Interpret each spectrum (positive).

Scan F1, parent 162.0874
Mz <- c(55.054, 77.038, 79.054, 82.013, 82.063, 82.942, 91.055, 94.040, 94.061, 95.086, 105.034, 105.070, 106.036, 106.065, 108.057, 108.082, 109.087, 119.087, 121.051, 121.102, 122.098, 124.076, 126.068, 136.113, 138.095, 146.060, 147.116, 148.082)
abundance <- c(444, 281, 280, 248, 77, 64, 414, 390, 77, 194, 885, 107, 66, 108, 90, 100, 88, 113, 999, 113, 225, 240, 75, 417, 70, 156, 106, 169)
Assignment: Composition C8H13NNaO+; not identified further. Another ion of the same compound would help confirm this. Retention 768 s.

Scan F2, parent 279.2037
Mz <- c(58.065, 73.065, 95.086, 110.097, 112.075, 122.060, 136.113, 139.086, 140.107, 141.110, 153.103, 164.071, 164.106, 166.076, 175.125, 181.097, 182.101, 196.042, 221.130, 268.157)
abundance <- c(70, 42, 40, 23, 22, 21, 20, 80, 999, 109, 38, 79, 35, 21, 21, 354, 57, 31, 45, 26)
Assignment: Best ion formula, uncertain: C16H27N2O2+. Retention 768 s.
Assigned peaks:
- 58.065 = C3H8N+
- 73.065 = C4H9O+
- 139.086 = C7H11N2O+
- 140.107 = C8H14NO+
- 164.071 = C9H10NO2+
- 181.097 = C9H13N2O2+
- 221.130 = C12H17N2O2+

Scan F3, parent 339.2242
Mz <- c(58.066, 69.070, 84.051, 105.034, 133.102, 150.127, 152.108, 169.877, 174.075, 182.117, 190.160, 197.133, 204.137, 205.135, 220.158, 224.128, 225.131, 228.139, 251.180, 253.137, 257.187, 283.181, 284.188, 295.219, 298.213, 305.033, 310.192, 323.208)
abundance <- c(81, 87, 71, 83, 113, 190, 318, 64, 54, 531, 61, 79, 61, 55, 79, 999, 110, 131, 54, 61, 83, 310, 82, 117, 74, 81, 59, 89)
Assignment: Low-mass fragments fit 133.102 C10H13+, 69.070 C5H9+, 58.066 C3H8N+. Retention 789 s.

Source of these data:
Source: Streptomyces sp.
Study design: An endophytic Streptomyces strain from Citrus was cultured in two media and analysed by LC-MS for molecular networking. Culture broth (Meio) and mycelium (Micelio) extracts, some with XAD resin, were compared.
Strain: CBMAI 2043
Material: mycelium
Study: Endophytic Streptomyces sp. CBMAI 2043
